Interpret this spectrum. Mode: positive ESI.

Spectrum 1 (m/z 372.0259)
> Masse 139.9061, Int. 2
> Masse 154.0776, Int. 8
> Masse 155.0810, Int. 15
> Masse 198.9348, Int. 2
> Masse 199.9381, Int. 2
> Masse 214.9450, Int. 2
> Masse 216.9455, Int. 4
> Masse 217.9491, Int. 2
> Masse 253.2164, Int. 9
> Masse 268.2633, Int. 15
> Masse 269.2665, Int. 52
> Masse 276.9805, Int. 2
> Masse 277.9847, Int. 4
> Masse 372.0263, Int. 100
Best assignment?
Reads as inorganic or metal-containing ion. This scan alone may not settle the call. (p = 0.78). tR 4.4 min.

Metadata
Sample origin: Homo sapiens
Mass spectrometer: Q Exactive
Study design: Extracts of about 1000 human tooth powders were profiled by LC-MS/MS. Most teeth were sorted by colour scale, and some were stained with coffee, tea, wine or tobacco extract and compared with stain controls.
Extract: methanol-water (1:1)
Material: tooth powder
Clinical group: no disease reported
Method: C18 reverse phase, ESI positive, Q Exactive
Data set: phase2 1000 teeth
